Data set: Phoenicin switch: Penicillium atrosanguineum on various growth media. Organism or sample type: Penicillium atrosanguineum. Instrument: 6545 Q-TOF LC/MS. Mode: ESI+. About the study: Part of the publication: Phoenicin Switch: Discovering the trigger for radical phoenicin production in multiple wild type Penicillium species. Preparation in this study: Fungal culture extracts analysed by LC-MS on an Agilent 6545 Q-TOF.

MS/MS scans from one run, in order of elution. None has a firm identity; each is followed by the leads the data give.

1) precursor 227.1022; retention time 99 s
56.0569 0.04, 70.0652 1.00 C4H8N+, 72.9352 0.04, 84.0443 0.19 C4H6NO+, 101.0589 0.03
116.0698 0.04, 123.0917 0.03, 125.0706 0.05 C6H9N2O+, 181.0978 0.12 C9H13N2O2+, 209.0920 0.10 C10H13N2O3+
Call: Tentatively Cyclo(Pro-Glu), O=C(O)CCC1NC(=O)C2CCCN2C1=O or a related isomer (C10H14N2O4, [M+H]+). Class: Carboxylic acids and derivatives. Estimated probability 0.62.
Chance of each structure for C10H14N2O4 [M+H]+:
- 0.62 Cyclo(Pro-Glu), O=C(O)CCC1NC(=O)C2CCCN2C1=O
- 0.04 CC(C(=O)O)N1CC(=O)N2CCCC2C1=O
- 0.34 none of these

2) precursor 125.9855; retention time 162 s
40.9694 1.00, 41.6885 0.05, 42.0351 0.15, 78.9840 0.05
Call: Reads as inorganic or metal-containing ion. This scan alone may not settle the call. Estimated probability 0.65.

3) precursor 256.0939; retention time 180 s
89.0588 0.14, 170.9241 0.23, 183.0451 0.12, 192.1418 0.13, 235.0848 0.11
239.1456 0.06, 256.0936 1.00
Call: The ion is C13H15NNaO3+. Another ion of the same compound would help confirm this.

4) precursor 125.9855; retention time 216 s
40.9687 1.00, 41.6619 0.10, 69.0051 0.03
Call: Reads as inorganic or metal-containing ion. This scan alone may not settle the call. Estimated probability 0.62.

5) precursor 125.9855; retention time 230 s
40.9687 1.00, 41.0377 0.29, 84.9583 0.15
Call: Reads as inorganic or metal-containing ion. This scan alone may not settle the call. Estimated probability 0.69.

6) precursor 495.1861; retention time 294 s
191.0821 0.17 C10H11N2O2+, 197.1068 0.43 C13H13N2+, 225.1016 0.20 C14H13N2O+, 269.1290 0.10 C16H17N2O2+, 397.1662 0.13
415.1751 1.00, 459.1651 0.25 C25H23N4O5+, 460.1740 0.36 C25H24N4O5+•, 477.1768 0.12 C25H25N4O6+, 495.1880 0.84 precursor
Call: Ion C25H27N4O7+, likely [M+H]+ of C25H26N4O7; structure open. Estimated probability 0.95.

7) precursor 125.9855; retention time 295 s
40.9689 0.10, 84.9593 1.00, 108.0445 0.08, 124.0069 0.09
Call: Reads as inorganic or metal-containing ion. This scan alone may not settle the call. Estimated probability 0.77.

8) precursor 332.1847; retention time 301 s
57.0335 0.59 C3H5O+, 145.0644 0.42 C10H9O+, 156.0939 1.00 C12H12+•, 157.1011 0.49 C12H13+, 166.0766 0.60 C13H10+•
171.1169 0.41 C13H15+, 184.0885 0.41 C13H12O+•, 185.0936 0.53, 199.1122 0.51 C14H15O+, 209.0956 0.48
Call: Ion formula probably C19H26NO4+. Estimated probability 0.70.

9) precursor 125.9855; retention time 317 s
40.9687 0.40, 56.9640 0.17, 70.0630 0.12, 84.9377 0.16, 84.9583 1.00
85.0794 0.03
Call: Reads as inorganic or metal-containing ion. Estimated probability 0.80.

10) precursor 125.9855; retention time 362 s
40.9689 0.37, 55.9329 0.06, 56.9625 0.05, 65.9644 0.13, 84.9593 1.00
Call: Reads as inorganic or metal-containing ion. Estimated probability 0.80.

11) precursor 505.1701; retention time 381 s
115.0526 0.08, 130.0649 0.15 C9H8N+, 156.0816 0.17 C11H10N+, 171.0926 0.16, 183.0911 1.00 C12H11N2+
186.0760 0.09 C8H12NO4+, 197.0701 0.13 C12H9N2O+, 199.0890 0.10, 228.0860 0.09 C10H14NO5+, 286.0957 0.08 C18H12N3O+
Call: Ion C26H25N4O7+, likely [M+H]+ of C26H24N4O7; structure open. Class: Carboxylic acids and derivatives. Estimated probability 0.86.
Chance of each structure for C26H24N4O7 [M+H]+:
- 0.18 Tryptoquialanine B, CC(=O)OC(C)c1nc2ccccc2c(=O)n1C1CC2(OC1=O)c1ccccc1N1C(=O)C(C)N(O)C12
- 0.08 CC(=O)ON1C(C)C(=O)N2c3ccccc3C3(CC(n4c(C(C)O)nc5ccccc5c4=O)C(=O)O3)C21 (in silico)
- 0.74 none of these

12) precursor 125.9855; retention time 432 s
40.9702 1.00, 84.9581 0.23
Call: Reads as inorganic or metal-containing ion. This scan alone may not settle the call. Estimated probability 0.55.

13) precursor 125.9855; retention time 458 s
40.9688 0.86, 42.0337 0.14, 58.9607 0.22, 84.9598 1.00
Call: Reads as inorganic or metal-containing ion. This scan alone may not settle the call. Estimated probability 0.71.

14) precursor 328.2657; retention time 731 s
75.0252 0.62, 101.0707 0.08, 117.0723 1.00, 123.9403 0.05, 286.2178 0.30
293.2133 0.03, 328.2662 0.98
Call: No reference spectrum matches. Candidate ion formulas, none certain: C19H38NOS+, score 0.19. Mass differences fit C3H6 to 286.2178. Small ions: 101.0707 C4H9N2O+.
